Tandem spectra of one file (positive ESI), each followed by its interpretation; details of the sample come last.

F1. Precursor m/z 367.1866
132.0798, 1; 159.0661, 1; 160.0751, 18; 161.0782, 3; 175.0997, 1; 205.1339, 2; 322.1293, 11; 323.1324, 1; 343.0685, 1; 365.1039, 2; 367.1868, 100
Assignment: Tentatively CN(C)CCc1c[nH]c2ccc(OC3OC(CO)C(O)C(O)C3O)cc12 or a related isomer (C18H26N2O6, [M+H]+). (p = 0.54). RT = 0.7 min.
Chance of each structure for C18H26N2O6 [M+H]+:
CN(C)CCc1c[nH]c2ccc(OC3OC(CO)C(O)C(O)C3O)cc12 54%
CN(C)CCc1c[nH]c2cc(OC3OC(CO)C(O)C(O)C3O)ccc12 18%
none of these 28%
Annotated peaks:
160.0751 C10H10NO+
205.1339 C12H17N2O+ (C6H10O5 lost)
322.1293 C16H20NO6+ (C2H7N lost)
367.1868 C18H27N2O6+ precursor

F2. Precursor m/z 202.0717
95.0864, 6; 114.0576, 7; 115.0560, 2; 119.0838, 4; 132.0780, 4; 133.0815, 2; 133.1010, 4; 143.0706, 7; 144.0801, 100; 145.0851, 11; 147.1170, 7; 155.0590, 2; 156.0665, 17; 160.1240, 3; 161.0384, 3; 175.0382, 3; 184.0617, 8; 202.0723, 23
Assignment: Ion formula probably C8H12NO5+. A better scan would help confirm this. Much of the strong signal is not assigned to this ion. RT = 0.8 min

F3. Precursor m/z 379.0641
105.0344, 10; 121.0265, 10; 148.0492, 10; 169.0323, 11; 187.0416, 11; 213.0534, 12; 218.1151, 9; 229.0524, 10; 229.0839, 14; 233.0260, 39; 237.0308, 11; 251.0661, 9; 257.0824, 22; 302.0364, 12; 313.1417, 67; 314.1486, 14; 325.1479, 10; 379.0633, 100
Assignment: Ion formula probably C15H21Cl2N2O3S+. A better scan would help confirm this. RT = 0.7 min

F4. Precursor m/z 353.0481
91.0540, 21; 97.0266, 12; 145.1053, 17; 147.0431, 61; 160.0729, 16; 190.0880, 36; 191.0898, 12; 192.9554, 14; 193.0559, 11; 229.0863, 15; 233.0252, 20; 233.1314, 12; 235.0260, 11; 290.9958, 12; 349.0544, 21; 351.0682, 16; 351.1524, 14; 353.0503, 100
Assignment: By mass alone: 91.0540 C7H7+. RT = 0.7 min

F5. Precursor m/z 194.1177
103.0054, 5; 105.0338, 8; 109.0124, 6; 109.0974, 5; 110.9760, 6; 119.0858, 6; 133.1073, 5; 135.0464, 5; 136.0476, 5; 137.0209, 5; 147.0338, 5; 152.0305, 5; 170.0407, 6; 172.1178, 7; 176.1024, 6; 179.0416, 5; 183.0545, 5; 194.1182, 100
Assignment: The ion is C11H16NO2+. RT = 0.8 min

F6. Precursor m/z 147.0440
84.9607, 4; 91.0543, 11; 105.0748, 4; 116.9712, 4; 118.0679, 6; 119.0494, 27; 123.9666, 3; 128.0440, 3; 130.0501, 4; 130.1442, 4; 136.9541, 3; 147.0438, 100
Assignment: The ion is C9H7O2+. A better scan would help confirm this. (p = 0.96). RT = 0.7 min.
Annotated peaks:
91.0543 C7H7+ (C2O2 lost)
119.0494 C8H7O+ (CO lost)
147.0438 C9H7O2+ precursor

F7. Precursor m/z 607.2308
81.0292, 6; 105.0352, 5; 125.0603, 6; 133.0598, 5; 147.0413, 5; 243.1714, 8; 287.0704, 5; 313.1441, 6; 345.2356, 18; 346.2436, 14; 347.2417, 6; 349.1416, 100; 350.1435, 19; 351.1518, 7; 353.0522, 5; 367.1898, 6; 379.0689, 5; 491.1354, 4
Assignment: Ion C35H36NaO8+, likely [M+Na]+ of C35H36O8; structure open. A better scan would help confirm this. (p = 0.78). RT = 0.7 min.
Annotated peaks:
125.0603 C7H9O2+
147.0413 C7H8NaO2+
243.1714 C15H24NaO+
287.0704 C19H11O3+
313.1441 C19H21O4+

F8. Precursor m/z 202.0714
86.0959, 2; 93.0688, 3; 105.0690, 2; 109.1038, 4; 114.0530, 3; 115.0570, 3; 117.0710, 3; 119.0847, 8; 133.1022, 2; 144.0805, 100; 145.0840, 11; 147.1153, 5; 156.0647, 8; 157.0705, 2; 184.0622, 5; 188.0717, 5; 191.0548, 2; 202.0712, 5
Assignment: Ion formula probably C8H12NO5+. A better scan would help confirm this. Much of the strong signal is not assigned to this ion. RT = 0.8 min

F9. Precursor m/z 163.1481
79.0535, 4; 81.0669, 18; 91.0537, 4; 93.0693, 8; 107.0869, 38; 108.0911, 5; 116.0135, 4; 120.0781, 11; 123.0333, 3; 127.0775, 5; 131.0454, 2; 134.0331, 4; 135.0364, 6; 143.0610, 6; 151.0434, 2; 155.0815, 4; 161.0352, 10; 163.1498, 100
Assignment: By mass alone: 93.0693 C7H9+, 91.0537 C7H7+, 79.0535 C6H7+. RT = 0.7 min

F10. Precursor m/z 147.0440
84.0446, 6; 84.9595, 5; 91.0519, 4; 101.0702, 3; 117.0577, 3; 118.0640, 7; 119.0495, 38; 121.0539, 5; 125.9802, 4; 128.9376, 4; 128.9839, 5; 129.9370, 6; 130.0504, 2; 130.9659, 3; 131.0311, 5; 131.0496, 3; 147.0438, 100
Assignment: The ion is C9H7O2+. RT = 0.7 min

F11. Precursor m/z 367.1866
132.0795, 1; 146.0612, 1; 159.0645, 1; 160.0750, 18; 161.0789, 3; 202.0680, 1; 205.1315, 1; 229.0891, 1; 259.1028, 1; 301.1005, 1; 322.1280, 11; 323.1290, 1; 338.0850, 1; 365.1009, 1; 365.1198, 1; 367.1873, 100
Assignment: Ion C18H27N2O6+, likely [M+H]+ of C18H26N2O6; structure open. A better scan would help confirm this. (p = 0.74). RT = 0.7 min.
Chance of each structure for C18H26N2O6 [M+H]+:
CN(C)CCc1c[nH]c2ccc(OC3OC(CO)C(O)C(O)C3O)cc12 14%
COc1ccc2c(c1)c(CN(C)C)cn2C1OC(CO)C(O)C(O)C1O (in silico) 3%
CN(C)CCc1c[nH]c2cccc(OC3(CO)OC(CO)C(O)C3O)c12 3%
none of these 80%
Annotated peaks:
159.0645 C7H11O4+
160.0750 C10H10NO+
322.1280 C16H20NO6+ (C2H7N lost)
367.1873 C18H27N2O6+ precursor

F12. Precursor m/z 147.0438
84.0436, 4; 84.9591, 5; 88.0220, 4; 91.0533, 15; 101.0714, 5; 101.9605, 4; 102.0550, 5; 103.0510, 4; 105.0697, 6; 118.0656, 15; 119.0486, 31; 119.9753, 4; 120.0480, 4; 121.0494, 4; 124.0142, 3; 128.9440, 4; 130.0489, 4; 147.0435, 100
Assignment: The ion is C9H7O2+. A better scan would help confirm this. RT = 0.7 min

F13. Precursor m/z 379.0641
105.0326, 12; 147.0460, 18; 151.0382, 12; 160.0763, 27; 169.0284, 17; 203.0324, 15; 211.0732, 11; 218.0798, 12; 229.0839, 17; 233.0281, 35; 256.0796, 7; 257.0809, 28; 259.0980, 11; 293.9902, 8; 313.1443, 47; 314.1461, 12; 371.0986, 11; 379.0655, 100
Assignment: Ion formula probably C15H21Cl2N2O3S+. A better scan would help confirm this. RT = 0.7 min

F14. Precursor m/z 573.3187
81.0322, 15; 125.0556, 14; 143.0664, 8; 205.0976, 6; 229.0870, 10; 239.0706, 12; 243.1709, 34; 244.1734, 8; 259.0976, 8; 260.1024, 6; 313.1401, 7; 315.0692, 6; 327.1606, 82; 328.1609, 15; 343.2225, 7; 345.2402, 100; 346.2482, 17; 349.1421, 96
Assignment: Ion formula probably C34H46NaO6+. (p = 0.57). RT = 0.7 min.
Annotated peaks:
229.0870 C14H13O3+
239.0706 C15H11O3+
243.1709 C15H24NaO+
259.0976 C15H15O4+
313.1401 C17H22NaO4+
327.1606 C20H23O4+
343.2225 C20H32NaO3+

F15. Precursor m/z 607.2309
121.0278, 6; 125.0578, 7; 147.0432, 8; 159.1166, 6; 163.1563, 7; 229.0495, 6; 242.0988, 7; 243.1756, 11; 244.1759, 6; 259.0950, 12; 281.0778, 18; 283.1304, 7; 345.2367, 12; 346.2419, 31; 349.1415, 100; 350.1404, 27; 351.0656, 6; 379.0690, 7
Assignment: Ion C35H36NaO8+, likely [M+Na]+ of C35H36O8; structure open. A better scan would help confirm this. (p = 0.77). RT = 0.8 min.
Annotated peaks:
121.0278 C7H5O2+
125.0578 C5H10NaO2+
147.0432 C9H7O2+
159.1166 C12H15+
229.0495 C13H9O4+
243.1756 C17H23O+
281.0778 C15H14NaO4+
283.1304 C16H20NaO3+

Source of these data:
Source: Citrus sinensis
Acquired on: maXis 4G
Preparation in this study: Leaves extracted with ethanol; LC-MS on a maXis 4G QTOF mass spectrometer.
Material: leaf
Extract: ethanol
Method: maXis 4G LC-MS
Dataset: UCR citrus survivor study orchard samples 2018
